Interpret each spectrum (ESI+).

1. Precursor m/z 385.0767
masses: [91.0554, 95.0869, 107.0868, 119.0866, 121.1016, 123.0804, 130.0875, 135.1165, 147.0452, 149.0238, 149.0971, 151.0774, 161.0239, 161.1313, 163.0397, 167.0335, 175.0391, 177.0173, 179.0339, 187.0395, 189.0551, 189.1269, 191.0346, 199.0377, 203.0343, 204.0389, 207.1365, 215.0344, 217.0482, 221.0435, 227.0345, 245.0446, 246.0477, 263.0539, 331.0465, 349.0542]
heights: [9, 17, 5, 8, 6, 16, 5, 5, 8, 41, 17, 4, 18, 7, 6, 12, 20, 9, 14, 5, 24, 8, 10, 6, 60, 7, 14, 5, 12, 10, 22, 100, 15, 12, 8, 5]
ann: ["C7H7+", "C7H11+", "C8H11+", "C9H11+", "C9H13+", "C8H11O+", null, null, "C9H7O2+", "C8H5O3+", "C10H13O+", null, "C9H5O3+", null, "C9H7O3+", null, "C10H7O3+", null, "C9H7O4+", "C11H7O3+ loss of C5H10O8", "C11H9O3+ loss of C5H8O8", null, "C10H7O4+ loss of C6H10O7", null, "C11H7O4+ loss of C5H10O7", null, null, "C12H7O4+ loss of C4H10O7", null, null, "C13H7O4+ loss of C3H10O7", "C13H9O5+ loss of C3H8O6", null, null, "C16H11O8+ loss of 3 H2O", null]
Annotation: Best ion formula, uncertain: C16H17O11+. (p = 0.79). Retention 171 s.

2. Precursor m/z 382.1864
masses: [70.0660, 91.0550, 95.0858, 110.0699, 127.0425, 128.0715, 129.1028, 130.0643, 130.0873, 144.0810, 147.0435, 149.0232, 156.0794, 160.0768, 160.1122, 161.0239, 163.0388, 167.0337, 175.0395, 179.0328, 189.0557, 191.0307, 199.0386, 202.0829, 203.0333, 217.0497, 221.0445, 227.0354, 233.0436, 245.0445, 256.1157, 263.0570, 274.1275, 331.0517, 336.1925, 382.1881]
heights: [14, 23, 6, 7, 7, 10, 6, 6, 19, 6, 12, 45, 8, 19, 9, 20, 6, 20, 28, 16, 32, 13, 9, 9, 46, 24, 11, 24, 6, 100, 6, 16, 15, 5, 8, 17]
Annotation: Best ion formula, uncertain: C19H28NO7+. Retention 171 s.

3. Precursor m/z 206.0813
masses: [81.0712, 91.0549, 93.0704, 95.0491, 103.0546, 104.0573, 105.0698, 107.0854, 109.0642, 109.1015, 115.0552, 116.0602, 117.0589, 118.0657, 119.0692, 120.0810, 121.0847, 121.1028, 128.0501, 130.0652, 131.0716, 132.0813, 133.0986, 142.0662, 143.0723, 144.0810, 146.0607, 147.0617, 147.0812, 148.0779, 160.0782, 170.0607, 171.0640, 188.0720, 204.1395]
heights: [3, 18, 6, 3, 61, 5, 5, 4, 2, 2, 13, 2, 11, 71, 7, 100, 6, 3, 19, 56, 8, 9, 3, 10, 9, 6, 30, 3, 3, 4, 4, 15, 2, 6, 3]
ann: [null, "C7H7+ loss of C4H5NO3", "C7H9+ loss of C4H3NO3", null, "C8H7+ loss of C3H5NO3", null, "C8H9+ loss of C3H3NO3", null, null, null, "C9H7+ loss of C2H5NO3", null, null, "C8H8N+ (*c1c[nH]c2ccccc12)", null, "C8H10N+ loss of C3H2O3", null, null, "C9H6N+ loss of C2H6O3", "C9H8N+ indolylmethyl (quinolinium)", null, "C9H10N+ (*Cc1c[nH]c2ccccc12)", null, "C10H8N+ loss of CH2O2 + H2O", null, "C10H10N+ loss of CH2O3", "C9H8NO+ loss of C2H4O2", null, null, null, null, "C11H8NO+ loss of 2 H2O", null, "C11H10NO2+ loss of H2O", null]
Annotation: Likely Indolelactic acid, O=C(O)C(O)Cc1c[nH]c2ccccc12 (C11H11NO3, [M+H]+). Likely class: Indoles and derivatives. (p = 0.82). Retention 175 s.
Structure candidates for C11H11NO3 [M+H]+, most likely first: Indolelactic acid, O=C(O)C(O)Cc1c[nH]c2ccccc12, p=82% | none of these, p=18%

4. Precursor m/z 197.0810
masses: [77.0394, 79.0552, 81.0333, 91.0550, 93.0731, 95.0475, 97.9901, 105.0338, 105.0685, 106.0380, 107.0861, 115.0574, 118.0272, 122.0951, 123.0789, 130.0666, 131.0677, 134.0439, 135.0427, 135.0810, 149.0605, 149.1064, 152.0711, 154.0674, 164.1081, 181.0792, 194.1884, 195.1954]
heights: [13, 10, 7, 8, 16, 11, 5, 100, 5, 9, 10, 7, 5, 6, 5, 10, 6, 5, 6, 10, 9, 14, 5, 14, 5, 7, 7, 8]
ann: ["C6H5+ loss of C4H8O4", "C6H7+ loss of C4H6O4", "C5H5O+ loss of C5H8O3", "C7H7+ loss of C3H6O4", null, null, null, "C7H5O+ loss of C3H8O3", null, null, "C8H11+ loss of C2H2O4", null, null, null, null, null, null, null, null, "C9H11O+ loss of CH2O3", "C9H9O2+ loss of CH4O2", null, null, null, null, null, null, null]
Annotation: Ion C10H13O4+, likely [M+H]+ of C10H12O4; structure open. (p = 0.81). Retention 176 s.

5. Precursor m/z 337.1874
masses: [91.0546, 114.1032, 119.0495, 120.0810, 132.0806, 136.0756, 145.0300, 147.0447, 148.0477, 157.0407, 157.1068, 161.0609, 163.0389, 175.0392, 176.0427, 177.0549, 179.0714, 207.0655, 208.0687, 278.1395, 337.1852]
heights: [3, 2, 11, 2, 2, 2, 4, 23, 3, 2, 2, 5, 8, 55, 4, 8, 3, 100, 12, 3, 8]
ann: [null, null, "C8H7O+", null, null, null, "C9H5O2+ loss of C7H20N4O2", "C9H7O2+ loss of C7H18N4O2", null, null, null, "C10H9O2+ loss of C6H16N4O2", "C9H7O3+ loss of C7H18N4O", "C10H7O3+ loss of C6H18N4O", null, "C10H9O3+ loss of C6H16N4O", null, "C11H11O4+ loss of C5H14N4", null, null, "C16H25N4O4+ precursor"]
Annotation: [M+H]+ of C16H24N4O4; best candidate, uncertain: Sinapoylagmatine, COc1cc(C=CC(=O)NCCCCN=C(N)N)cc(OC)c1O. Likely class: Cinnamic acids and derivatives. (p = 0.64). Retention 179 s.
Structure candidates for C16H24N4O4 [M+H]+, most likely first: Sinapoylagmatine, COc1cc(C=CC(=O)NCCCCN=C(N)N)cc(OC)c1O, p=64% | none of these, p=36%

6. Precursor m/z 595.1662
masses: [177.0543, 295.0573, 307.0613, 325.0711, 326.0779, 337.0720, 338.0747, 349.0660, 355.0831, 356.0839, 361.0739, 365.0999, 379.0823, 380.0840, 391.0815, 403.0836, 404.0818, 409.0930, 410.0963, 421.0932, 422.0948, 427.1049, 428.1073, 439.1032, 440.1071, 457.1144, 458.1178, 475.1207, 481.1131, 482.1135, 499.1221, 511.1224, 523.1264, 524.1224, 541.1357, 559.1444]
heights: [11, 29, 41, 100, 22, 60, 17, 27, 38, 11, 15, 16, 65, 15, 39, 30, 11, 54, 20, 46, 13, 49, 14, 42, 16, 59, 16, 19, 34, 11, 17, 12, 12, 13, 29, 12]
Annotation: Composition C27H31O15+; not identified further. Retention 179 s.

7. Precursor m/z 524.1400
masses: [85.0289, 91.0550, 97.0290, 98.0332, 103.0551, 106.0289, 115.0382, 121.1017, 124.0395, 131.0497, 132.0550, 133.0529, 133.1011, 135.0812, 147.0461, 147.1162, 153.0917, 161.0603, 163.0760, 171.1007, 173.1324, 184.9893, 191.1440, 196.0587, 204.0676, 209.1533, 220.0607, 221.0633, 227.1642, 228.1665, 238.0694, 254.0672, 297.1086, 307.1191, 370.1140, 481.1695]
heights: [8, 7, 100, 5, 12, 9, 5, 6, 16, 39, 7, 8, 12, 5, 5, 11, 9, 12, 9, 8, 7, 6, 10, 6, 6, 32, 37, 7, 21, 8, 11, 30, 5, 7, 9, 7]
ann: ["C4H5O2+", "C7H7+", "C5H5O2+", null, "C8H7+", "C6H4NO+", null, "C9H13+", "C6H6NO2+", "C9H7O+", null, null, "C10H13+", "C9H11O+", null, null, "C9H13O2+", "C10H9O2+", "C10H11O2+", null, "C13H17+", null, "C13H19O+", null, null, null, "C11H10NO4+", null, null, null, null, "C11H12NO6+", null, "C16H19O6+", "C16H20NO9+ loss of C7H6O4", null]
Annotation: Best ion formula, uncertain: C23H26NO13+. (p = 0.76). Retention 179 s.

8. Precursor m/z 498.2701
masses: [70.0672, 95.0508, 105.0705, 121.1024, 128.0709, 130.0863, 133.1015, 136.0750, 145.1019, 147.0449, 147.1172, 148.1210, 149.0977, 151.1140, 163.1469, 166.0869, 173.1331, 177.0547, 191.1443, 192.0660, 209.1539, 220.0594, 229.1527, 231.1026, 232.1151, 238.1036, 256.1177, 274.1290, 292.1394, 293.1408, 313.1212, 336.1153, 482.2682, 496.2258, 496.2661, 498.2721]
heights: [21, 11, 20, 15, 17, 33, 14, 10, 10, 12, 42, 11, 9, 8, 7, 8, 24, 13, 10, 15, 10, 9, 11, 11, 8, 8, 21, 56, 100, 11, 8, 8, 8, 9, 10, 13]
ann: [null, null, "C8H9+", "C9H13+", "C6H10NO2+", "C6H12NO2+", "C10H13+", null, "C11H13+", "C9H7O2+", "C11H15+", null, "C10H13O+", null, null, "C9H12NO2+", "C13H17+", "C10H9O3+", "C13H19O+", "C10H10NO3+", "C13H21O2+", null, null, "C14H15O3+", null, null, null, "C12H20NO6+", "C12H22NO7+", null, null, null, null, null, null, null]
Annotation: Best ion formula, uncertain: C25H40NO9+. (p = 0.55). Retention 180 s.

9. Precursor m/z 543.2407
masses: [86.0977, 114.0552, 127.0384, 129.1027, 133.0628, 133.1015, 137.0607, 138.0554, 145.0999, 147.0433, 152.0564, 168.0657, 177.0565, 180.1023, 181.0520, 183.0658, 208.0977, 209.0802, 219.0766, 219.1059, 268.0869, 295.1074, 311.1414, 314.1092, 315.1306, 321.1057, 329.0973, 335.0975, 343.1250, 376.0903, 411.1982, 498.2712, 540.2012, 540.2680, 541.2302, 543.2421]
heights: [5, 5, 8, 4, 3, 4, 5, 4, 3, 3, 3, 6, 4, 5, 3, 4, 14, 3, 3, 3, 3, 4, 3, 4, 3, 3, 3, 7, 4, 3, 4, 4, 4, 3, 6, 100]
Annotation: Mass differences fit C5H8O4 to 411.1982. Low-mass fragments fit 138.0554 C7H8NO2+, 137.0607 C8H9O2+, 133.1015 C10H13+, 129.1027 C6H13N2O+, 114.0552 C5H8NO2+. Retention 181 s.

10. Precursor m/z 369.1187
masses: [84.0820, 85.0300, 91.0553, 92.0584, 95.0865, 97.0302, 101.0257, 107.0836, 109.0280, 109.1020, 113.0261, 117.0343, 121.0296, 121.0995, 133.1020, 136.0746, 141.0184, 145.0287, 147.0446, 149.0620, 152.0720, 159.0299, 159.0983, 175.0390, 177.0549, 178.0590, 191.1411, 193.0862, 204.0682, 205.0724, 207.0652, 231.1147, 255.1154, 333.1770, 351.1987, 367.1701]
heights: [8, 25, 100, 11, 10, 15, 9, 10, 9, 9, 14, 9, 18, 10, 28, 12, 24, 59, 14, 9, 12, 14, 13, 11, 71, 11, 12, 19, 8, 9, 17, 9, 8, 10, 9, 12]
ann: [null, null, "C7H7+", null, "C7H11+", null, null, null, "C6H5O2+", "C8H13+", null, "C8H5O+", "C7H5O2+", null, "C10H13+", null, "C6H5O4+", "C9H5O2+", "C9H7O2+", null, null, "C6H7O5+", null, "C10H7O3+ loss of C7H14O6", "C10H9O3+ loss of C7H12O6", null, null, "C11H13O3+ loss of C6H8O6", null, "C8H13O6+ loss of C9H8O3", "C11H11O4+ loss of C6H10O5", null, null, null, null, null]
Annotation: [M+H]+ of C17H20O9; a weak lead is 3-O-Feruloylquinic acid, COc1cc(C=CC(=O)OC2CC(O)(C(=O)O)CC(O)C2O)ccc1O or something close to it. (p = 0.56). Retention 182 s.
Structure candidates for C17H20O9 [M+H]+, most likely first: 3-O-Feruloylquinic acid, COc1cc(C=CC(=O)OC2CC(O)(C(=O)O)CC(O)C2O)ccc1O, p=36% | COc1ccc(C=CC(=O)OC2CC(O)(C(=O)O)CC(O)C2O)cc1O, p=8% | COc1cc(C=CC(=O)OC2CC(O)(OC=O)CC(O)C2O)ccc1O, p=5% | COc1cc(C=CC(=O)OC2C(O)CC(O)(OC=O)CC2O)ccc1O, p=3% | none of these, p=48%

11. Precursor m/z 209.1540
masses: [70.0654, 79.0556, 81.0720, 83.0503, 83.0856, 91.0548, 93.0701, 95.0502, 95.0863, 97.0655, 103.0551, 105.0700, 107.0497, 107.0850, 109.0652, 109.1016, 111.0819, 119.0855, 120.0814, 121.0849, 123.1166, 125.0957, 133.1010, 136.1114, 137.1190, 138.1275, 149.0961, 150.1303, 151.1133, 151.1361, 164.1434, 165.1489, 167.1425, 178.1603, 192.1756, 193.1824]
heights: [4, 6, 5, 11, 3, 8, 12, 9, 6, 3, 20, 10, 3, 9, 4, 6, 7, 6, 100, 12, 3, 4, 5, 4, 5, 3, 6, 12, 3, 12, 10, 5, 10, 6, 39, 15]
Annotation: Low-mass fragments fit 164.1434 C11H18N+, 119.0855 C9H11+, 109.1016 C8H13+, 105.0700 C8H9+, 95.0863 C7H11+, 95.0502 C6H7O+, 93.0701 C7H9+, 91.0548 C7H7+. Retention 183 s.

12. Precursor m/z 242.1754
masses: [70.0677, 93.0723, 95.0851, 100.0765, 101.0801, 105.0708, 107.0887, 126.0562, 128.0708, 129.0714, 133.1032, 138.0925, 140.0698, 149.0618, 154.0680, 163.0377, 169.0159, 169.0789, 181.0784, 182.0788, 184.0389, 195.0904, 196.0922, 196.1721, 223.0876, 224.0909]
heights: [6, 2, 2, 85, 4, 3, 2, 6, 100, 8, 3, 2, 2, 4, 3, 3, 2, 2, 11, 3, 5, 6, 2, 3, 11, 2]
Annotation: Formula candidates: C13H24NO3+, score 0.81. If right, neutral C13H23NO3, [M+H]+. If C13H24NO3+: assigned ions: 128.0708 C6H10NO2+, 126.0562 C6H8NO2+, 100.0765 C5H10NO+. Retention 185 s.

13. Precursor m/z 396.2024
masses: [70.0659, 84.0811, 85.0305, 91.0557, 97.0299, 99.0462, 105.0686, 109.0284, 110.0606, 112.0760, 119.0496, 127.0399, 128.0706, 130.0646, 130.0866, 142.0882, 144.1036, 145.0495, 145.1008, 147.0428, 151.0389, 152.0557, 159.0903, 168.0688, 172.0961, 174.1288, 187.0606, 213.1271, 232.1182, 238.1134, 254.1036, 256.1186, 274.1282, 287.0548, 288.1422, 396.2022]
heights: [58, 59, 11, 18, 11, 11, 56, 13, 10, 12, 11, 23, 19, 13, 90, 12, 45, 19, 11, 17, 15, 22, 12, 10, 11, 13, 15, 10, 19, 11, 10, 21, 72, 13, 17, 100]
ann: ["C4H8N+", "C5H10N+", null, null, null, null, null, "C6H5O2+", "C6H8NO+", "C6H10NO+", "C8H7O+", "C6H7O3+", "C6H10NO2+", null, "C6H12NO2+", null, null, "C6H9O4+", null, null, "C8H7O3+", "C4H10NO5+", null, null, null, "C12H16N+", "C8H11O5+", null, "C10H18NO5+ loss of C10H12O2", null, "C12H16NO5+ loss of C8H14O2", "C12H18NO5+ loss of C8H12O2", null, null, null, "C20H30NO7+ precursor"]
Annotation: Best ion formula, uncertain: C20H30NO7+. (p = 0.59). Retention 186 s.

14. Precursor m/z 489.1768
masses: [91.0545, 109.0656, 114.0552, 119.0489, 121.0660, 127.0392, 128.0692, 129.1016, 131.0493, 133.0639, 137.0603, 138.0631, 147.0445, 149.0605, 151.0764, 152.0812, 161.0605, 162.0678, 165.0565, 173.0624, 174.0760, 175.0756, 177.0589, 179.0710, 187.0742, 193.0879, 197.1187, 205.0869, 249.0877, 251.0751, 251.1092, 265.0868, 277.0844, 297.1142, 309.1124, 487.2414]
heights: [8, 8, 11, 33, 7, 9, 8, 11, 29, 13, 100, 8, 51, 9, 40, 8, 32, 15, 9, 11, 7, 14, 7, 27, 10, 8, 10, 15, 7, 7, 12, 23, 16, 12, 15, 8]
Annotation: Low-mass fragments fit 151.0764 C9H11O2+, 127.0392 C6H7O3+, 114.0552 C5H8NO2+, 109.0656 C7H9O+, 91.0545 C7H7+. Retention 186 s.

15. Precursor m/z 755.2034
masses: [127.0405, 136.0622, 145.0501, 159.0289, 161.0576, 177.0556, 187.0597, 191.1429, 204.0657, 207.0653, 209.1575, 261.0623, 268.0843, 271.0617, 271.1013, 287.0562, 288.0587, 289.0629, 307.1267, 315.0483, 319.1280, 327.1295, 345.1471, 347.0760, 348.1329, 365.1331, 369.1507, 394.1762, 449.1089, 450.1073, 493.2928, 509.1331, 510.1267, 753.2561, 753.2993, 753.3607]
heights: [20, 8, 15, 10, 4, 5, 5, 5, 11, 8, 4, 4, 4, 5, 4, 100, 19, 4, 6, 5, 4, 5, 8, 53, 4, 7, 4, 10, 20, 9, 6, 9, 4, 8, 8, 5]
ann: [null, null, "C6H9O4+", "C6H7O5+", null, "C10H9O3+", null, "C13H19O+", null, "C11H11O4+", null, "C10H13O8+", null, "C15H11O5+", null, "C15H11O6+", null, null, null, null, null, "C12H23O10+", null, null, null, "C29H17+", "C25H21O3+", null, "C21H21O11+", null, null, "C23H25O13+", null, null, null, null]
Annotation: Ion C33H39O20+, likely [M+H]+ of C33H38O20; structure open. Likely class: Flavonoids. (p = 0.80). Retention 188 s.

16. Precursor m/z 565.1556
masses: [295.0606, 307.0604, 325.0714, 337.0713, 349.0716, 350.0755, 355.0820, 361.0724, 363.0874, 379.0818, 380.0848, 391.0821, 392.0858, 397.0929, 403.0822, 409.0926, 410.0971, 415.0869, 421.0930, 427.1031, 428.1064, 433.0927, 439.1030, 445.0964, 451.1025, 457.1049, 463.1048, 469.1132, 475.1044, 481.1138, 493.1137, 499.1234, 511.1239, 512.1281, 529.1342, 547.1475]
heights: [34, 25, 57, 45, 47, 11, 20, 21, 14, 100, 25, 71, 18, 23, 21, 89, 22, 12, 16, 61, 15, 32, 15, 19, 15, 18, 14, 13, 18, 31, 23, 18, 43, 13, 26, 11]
ann: ["C17H11O5+", "C18H11O5+", "C18H13O6+", "C19H13O6+", null, null, "C19H15O7+", null, null, null, null, null, null, "C21H17O8+ loss of C5H12O6", "C23H15O7+ loss of C3H14O7", null, null, null, "C23H17O8+ loss of C3H12O6", "C22H19O9+ loss of C4H10O5", null, "C24H17O8+ loss of C2H12O6", "C23H19O9+ loss of C3H10O5", null, "C24H19O9+ loss of C2H10O5", null, "C25H19O9+ loss of CH10O5", "C24H21O10+ loss of C2H8O4", "C26H19O9+ loss of H10O5", "C25H21O10+ loss of CH8O4", "C26H21O10+ loss of H8O4", null, "C26H23O11+ loss of 3 H2O", null, "C26H25O12+ loss of 2 H2O", "C26H27O13+ loss of H2O"]
Annotation: Composition C26H29O14+; not identified further. Likely class: Flavonoids. (p = 1.00). Retention 188 s.

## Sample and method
Source given for the study: Rhinoceros
MS platform: maXis
Preparation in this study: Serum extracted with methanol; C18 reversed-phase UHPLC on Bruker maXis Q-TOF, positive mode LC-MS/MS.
Data set: SD Zoo - Rhino serum - 2020
Repository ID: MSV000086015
